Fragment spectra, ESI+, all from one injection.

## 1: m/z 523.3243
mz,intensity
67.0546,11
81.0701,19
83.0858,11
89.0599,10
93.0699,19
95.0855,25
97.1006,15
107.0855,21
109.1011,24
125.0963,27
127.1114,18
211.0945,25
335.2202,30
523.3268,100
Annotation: Small ions: 109.1011 C8H13+, 107.0855 C8H11+, 97.1006 C7H13+, 95.0855 C7H11+, 93.0699 C7H9+, 89.0599 C4H9O2+, 83.0858 C6H11+, 81.0701 C6H9+, 67.0546 C5H7+. Often a marker: 89.0599 (polyethylene glycol unit); isomers are possible. Tentative formulas, best first: C27H48NaO8+ (100% of fragment height). Eluted at 343 s.

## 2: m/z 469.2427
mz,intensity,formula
67.0546,23,C5H7+
81.0699,37,C6H9+
83.0859,34,C6H11+
93.0700,27,C7H9+
95.0856,28,C7H11+
97.1013,79,C7H13+
107.0857,42,C8H11+
125.0961,100,
133.1012,43,C10H13+
161.0962,26,C11H13O+
163.0757,23,C10H11O2+
189.1122,43,C9H17O4+
227.1280,33,C12H19O4+
469.2444,29,C24H37O9+ (precursor)
Annotation: Tentative composition C24H37O9+. Estimated probability 0.57. Eluted at 345 s.

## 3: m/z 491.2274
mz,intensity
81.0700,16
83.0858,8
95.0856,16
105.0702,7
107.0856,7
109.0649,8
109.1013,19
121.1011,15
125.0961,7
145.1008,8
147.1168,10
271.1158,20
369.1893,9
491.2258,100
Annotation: Small ions: 147.1168 C11H15+, 145.1008 C11H13+, 121.1011 C9H13+, 109.1013 C8H13+, 109.0649 C7H9O+, 107.0856 C8H11+, 105.0702 C8H9+, 95.0856 C7H11+, 83.0858 C6H11+, 81.0700 C6H9+. Eluted at 345 s.

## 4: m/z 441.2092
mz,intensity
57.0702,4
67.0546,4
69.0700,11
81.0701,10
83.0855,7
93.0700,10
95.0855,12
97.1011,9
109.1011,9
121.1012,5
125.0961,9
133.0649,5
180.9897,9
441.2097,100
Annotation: Small ions: 121.1012 C9H13+, 109.1011 C8H13+, 97.1011 C7H13+, 95.0855 C7H11+, 93.0700 C7H9+, 83.0855 C6H11+, 81.0701 C6H9+, 69.0700 C5H9+, 67.0546 C5H7+, 57.0702 C4H9+. Tentative formulas, best first: C20H34NaO9+ (92% of fragment height). Eluted at 352 s.

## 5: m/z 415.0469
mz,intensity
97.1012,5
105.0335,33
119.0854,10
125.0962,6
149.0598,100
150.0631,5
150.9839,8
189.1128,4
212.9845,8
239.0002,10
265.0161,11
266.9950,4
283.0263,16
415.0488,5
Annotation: Small ions: 119.0854 C9H11+, 97.1012 C7H13+. Tentative formulas, best first: C15H16ClN4O6S+ (95% of fragment height). Eluted at 350 s.

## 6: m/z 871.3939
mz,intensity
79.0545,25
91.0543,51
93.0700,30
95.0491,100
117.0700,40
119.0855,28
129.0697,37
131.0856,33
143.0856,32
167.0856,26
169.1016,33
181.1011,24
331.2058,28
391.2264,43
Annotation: Small ions: 169.1016 C13H13+, 143.0856 C11H11+, 131.0856 C10H11+, 129.0697 C10H9+, 119.0855 C9H11+, 117.0700 C9H9+, 95.0491 C6H7O+, 93.0700 C7H9+, 91.0543 C7H7+, 79.0545 C6H7+. Often a marker: 91.0543 (benzyl or tropylium); isomers are possible. Eluted at 342 s.

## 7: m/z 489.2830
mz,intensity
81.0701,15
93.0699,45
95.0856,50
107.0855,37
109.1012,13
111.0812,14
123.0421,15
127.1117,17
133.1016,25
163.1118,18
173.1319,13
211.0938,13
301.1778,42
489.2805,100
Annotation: Small ions: 173.1319 C13H17+, 163.1118 C11H15O+, 133.1016 C10H13+, 127.1117 C8H15O+, 109.1012 C8H13+, 107.0855 C8H11+, 95.0856 C7H11+, 93.0699 C7H9+, 81.0701 C6H9+. Eluted at 356 s.

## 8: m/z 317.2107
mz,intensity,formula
71.0860,5,C5H11+
93.0700,5,C7H9+
105.0336,5,C7H5O+
107.0855,8,C8H11+
149.0961,5,C10H13O+
163.1120,11,C11H15O+
189.1277,5,C13H17O+
215.1434,13,C15H19O+
253.1950,9,C19H25+ (loss of CH2O2 + H2O)
261.0422,37,
262.0471,5,
271.2057,21,C19H27O+ (loss of CH2O2)
299.2011,9,C20H27O2+ (loss of H2O)
317.2104,100,C20H29O3+ (precursor)
Annotation: Ion C20H29O3+, likely [M+H]+ of C20H28O3; structure open. Estimated probability 0.72. Eluted at 356 s.
Candidates, with the chance of each: 7-oxo-13-epi-pimara-8,15-dien-18-oic acid, C=CC1(C)CCC2=C(C1)C(=O)CC1C(C)(C(=O)O)CCCC21C as [M+H]+, p=6%; CC(C)C1(O)C=C2C(=O)CC3C(C)(C(=O)O)CCCC3(C)C2CC1 as [M+H-H2O]+, p=4%; C=CC1(C)CCC2=C(CCC3C(C)(C(=O)O)CCCC23C)C1=O as [M+H]+, p=4%; none of these, p=86%

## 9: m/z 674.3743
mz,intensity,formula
81.0702,17,C6H9+
83.0857,17,C6H11+
87.0441,11,C4H7O2+
89.0598,100,C4H9O2+
97.1012,43,C7H13+
107.0857,28,C8H11+
109.1016,15,C8H13+
125.0961,61,
133.0861,53,C6H13O3+
189.1127,51,C9H17O4+
227.1280,90,C12H19O4+
415.2324,30,C21H35O8+
447.3395,10,
469.2471,12,
Annotation: Tentative composition C33H56NO13+. This spectrum alone may not be enough to confirm it. Estimated probability 0.59. Eluted at 345 s.

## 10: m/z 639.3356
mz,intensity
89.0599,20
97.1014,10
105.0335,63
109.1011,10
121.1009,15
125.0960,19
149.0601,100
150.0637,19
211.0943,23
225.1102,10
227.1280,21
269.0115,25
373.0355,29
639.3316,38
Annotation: Small ions: 121.1009 C9H13+, 109.1011 C8H13+, 97.1014 C7H13+, 89.0599 C4H9O2+. Often a marker: 89.0599 (polyethylene glycol unit); isomers are possible. Eluted at 347 s.

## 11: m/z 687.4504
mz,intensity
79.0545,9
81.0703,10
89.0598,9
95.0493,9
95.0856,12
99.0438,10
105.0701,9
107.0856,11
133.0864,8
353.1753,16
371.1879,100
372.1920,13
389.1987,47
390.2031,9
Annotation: Small ions: 133.0864 C6H13O3+, 107.0856 C8H11+, 105.0701 C8H9+, 99.0438 C5H7O2+, 95.0856 C7H11+, 95.0493 C6H7O+, 89.0598 C4H9O2+, 81.0703 C6H9+, 79.0545 C6H7+. Tentative formulas, best first: C37H67O9S+ (88% of fragment height). Eluted at 352 s.

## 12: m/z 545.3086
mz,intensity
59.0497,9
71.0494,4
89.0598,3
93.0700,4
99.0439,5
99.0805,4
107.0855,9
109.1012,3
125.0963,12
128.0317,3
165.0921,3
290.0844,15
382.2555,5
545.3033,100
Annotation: Small ions: 109.1012 C8H13+, 107.0855 C8H11+, 99.0805 C6H11O+, 99.0439 C5H7O2+, 93.0700 C7H9+, 89.0598 C4H9O2+, 71.0494 C4H7O+, 59.0497 C3H7O+. Often a marker: 89.0598 (polyethylene glycol unit); isomers are possible. Eluted at 354 s.

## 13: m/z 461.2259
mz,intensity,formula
81.0700,11,C6H9+
95.0857,13,C7H11+
107.0858,12,C8H11+
109.1014,11,C8H13+
121.1012,10,C9H13+
123.1167,10,C9H15+
133.1013,10,C10H13+
141.1273,12,C9H17O+
177.0285,16,
179.0680,14,
259.0357,17,C12H7N2O5+
315.0969,15,C16H15N2O5+
389.1706,27,C20H25N2O6+ (loss of C4H8O)
461.2285,100,C24H33N2O7+ (precursor)
Annotation: Tentative composition C24H33N2O7+. This spectrum alone may not be enough to confirm it. Estimated probability 0.55. Eluted at 353 s.

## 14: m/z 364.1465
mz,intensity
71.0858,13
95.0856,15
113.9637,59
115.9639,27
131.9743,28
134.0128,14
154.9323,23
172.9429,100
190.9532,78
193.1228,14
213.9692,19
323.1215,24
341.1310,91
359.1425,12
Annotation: Small ions: 95.0856 C7H11+, 71.0858 C5H11+. Eluted at 344 s.

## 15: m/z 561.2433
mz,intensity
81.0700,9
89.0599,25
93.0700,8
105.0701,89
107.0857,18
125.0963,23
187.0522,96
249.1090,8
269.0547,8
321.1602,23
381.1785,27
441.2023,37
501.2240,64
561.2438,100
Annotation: Neutral losses: C2H4O2 to 501.2240. Small ions: 107.0857 C8H11+, 105.0701 C8H9+, 93.0700 C7H9+, 89.0599 C4H9O2+, 81.0700 C6H9+. Often a marker: 89.0599 (polyethylene glycol unit); isomers are possible. Eluted at 339 s.

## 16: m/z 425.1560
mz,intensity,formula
69.0701,1,C5H9+
81.0701,1,C6H9+
83.0857,1,C6H11+
93.0697,1,C7H9+
95.0855,1,C7H11+
105.0336,5,C7H5O+
106.0367,1,
109.1011,1,C8H13+
149.0599,12,C9H9O2+
150.0632,2,
303.1204,1,C15H20NaO5+
425.1574,100,C22H26NaO7+ (precursor)
Annotation: Tentatively 2-[2-[2-(2-benzoyloxyethoxy)ethoxy]ethoxy]ethyl benzoate, O=C(OCCOCCOCCOCCOC(=O)c1ccccc1)c1ccccc1 (C22H26O7, [M+Na]+). Estimated probability 0.55. Eluted at 348 s.
Candidates for C22H26O7 [M+Na]+, with the chance of each: 2-[2-[2-(2-benzoyloxyethoxy)ethoxy]ethoxy]ethyl benzoate, O=C(OCCOCCOCCOCCOC(=O)c1ccccc1)c1ccccc1, p=55%; none of these, p=45%

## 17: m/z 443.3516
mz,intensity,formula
69.0702,10,C5H9+
81.0701,14,C6H9+
93.0698,11,C7H9+
95.0855,23,C7H11+
107.0856,14,C8H11+
109.1016,13,C8H13+
119.0855,8,C9H11+
121.1012,14,C9H13+
133.1014,13,C10H13+
135.1161,14,C10H15+
149.1324,9,C11H17+
173.1323,19,C13H17+
425.3456,24,
443.3526,100,C29H47O3+ (precursor)
Annotation: Tentative composition C29H47O3+. Estimated probability 0.60. Eluted at 340 s.
Candidates for C29H46O3 [M+H]+, with the chance of each: CC1(O)CCC2(C)CCC3(C)C(=CC(=O)C4C5(C)CCC(O)C(C)(C)C5CCC43C)C2C1, p=26%; none of these, p=74%

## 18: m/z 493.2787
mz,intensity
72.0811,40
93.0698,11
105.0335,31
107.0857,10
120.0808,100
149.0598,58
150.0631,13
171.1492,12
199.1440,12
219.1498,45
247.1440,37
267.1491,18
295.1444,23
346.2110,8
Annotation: Small ions: 171.1492 C9H19N2O+, 120.0808 C8H10N+, 107.0857 C8H11+, 93.0698 C7H9+, 72.0811 C4H10N+. Often a marker: 120.0808 (phenylalanine immonium); isomers are possible. Eluted at 347 s.

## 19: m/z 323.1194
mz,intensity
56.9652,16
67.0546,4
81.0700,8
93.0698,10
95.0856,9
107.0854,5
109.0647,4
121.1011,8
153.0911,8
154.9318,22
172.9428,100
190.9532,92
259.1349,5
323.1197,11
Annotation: Small ions: 121.1011 C9H13+, 95.0856 C7H11+, 93.0698 C7H9+, 81.0700 C6H9+. Eluted at 344 s.

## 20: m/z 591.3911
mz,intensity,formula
81.0699,16,C6H9+
83.0858,4,
89.0596,14,
93.0702,4,
95.0854,8,C7H11+
97.1013,4,C7H13+
107.0856,9,C8H11+
109.1013,4,
121.1014,4,C9H13+
125.0963,12,
133.1011,4,C10H13+
189.1122,4,C9H17O4+
411.3257,100,C28H43O2+
412.3304,19,
Annotation: Tentative composition C34H55O8+. Estimated probability 0.59. Eluted at 341 s.

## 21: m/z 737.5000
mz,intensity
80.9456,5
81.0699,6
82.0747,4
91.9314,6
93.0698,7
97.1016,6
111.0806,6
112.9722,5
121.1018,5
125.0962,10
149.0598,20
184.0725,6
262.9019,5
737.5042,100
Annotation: Small ions: 121.1018 C9H13+, 111.0806 C7H11O+, 97.1016 C7H13+, 93.0698 C7H9+, 81.0699 C6H9+. Tentative formulas, best first: C36H74NaO13+ (60% of fragment height). Eluted at 348 s.

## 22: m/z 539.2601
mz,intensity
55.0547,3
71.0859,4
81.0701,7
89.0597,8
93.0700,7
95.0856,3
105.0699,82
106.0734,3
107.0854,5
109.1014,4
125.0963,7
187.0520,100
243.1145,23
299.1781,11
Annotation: Small ions: 107.0854 C8H11+, 105.0699 C8H9+, 93.0700 C7H9+, 89.0597 C4H9O2+, 81.0701 C6H9+. Eluted at 339 s.

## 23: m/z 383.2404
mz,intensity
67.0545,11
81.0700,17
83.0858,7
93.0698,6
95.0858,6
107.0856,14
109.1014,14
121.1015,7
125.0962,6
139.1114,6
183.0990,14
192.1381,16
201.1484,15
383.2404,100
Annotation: Small ions: 121.1015 C9H13+, 109.1014 C8H13+, 107.0856 C8H11+, 95.0858 C7H11+, 93.0698 C7H9+, 83.0858 C6H11+, 81.0700 C6H9+, 67.0545 C5H7+. Eluted at 341 s.

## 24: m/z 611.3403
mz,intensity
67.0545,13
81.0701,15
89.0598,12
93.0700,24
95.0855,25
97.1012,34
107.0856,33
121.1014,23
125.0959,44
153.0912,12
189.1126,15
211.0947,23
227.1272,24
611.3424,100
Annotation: Small ions: 121.1014 C9H13+, 107.0856 C8H11+, 97.1012 C7H13+, 95.0855 C7H11+, 93.0700 C7H9+, 89.0598 C4H9O2+, 81.0701 C6H9+, 67.0545 C5H7+. Often a marker: 89.0598 (polyethylene glycol unit); isomers are possible. Eluted at 341 s.

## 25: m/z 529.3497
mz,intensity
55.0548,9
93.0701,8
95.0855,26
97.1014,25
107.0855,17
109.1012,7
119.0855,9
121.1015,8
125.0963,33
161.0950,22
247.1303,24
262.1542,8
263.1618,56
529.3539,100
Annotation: Small ions: 121.1015 C9H13+, 119.0855 C9H11+, 109.1012 C8H13+, 107.0855 C8H11+, 97.1014 C7H13+, 95.0855 C7H11+, 93.0701 C7H9+, 55.0548 C4H7+. Tentative formulas, best first: C30H50NaO6+ (93% of fragment height). Eluted at 341 s.

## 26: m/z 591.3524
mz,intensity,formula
69.0701,12,C5H9+
81.0701,19,C6H9+
83.0856,11,C6H11+
87.0439,11,C4H7O2+
89.0598,100,
95.0858,11,C7H11+
97.1011,16,C7H13+
107.0855,17,C8H11+
109.1012,16,C8H13+
111.0799,11,C7H11O+
121.1013,11,C9H13+
125.0961,17,
133.0858,37,
411.3272,45,C28H43O2+
Annotation: Tentative composition C33H51O9+. Estimated probability 0.59. Eluted at 338 s.

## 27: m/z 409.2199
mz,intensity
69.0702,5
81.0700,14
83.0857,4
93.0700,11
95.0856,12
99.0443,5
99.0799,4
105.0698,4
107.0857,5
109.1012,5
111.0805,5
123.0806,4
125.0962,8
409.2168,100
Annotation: Small ions: 111.0805 C7H11O+, 109.1012 C8H13+, 107.0857 C8H11+, 105.0698 C8H9+, 99.0443 C5H7O2+, 95.0856 C7H11+, 93.0700 C7H9+, 83.0857 C6H11+, 81.0700 C6H9+, 69.0702 C5H9+. Tentative formulas, best first: C20H34NaO7+ (100% of fragment height). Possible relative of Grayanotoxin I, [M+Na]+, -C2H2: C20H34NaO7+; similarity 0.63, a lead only. Eluted at 338 s.

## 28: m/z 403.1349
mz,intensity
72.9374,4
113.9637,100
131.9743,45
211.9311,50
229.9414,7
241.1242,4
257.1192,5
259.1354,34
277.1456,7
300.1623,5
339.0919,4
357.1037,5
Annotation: Likely iron adduct ion: FeC16H31N2O4S+. Estimated probability 0.83. Eluted at 343 s.

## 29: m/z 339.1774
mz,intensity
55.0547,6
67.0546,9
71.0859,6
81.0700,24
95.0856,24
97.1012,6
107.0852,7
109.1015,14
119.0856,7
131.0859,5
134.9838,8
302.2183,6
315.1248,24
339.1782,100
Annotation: Small ions: 131.0859 C10H11+, 119.0856 C9H11+, 109.1015 C8H13+, 107.0852 C8H11+, 97.1012 C7H13+, 95.0856 C7H11+, 81.0700 C6H9+, 71.0859 C5H11+, 67.0546 C5H7+, 55.0547 C4H7+. Eluted at 342 s.

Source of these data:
MS platform: Q Exactive
Run type: blank
Method: C18 RP-UHPLC Q Exactive positive
Title: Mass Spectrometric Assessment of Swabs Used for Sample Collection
Keywords: Swab, metabolomics, GNPS, feces
Accession: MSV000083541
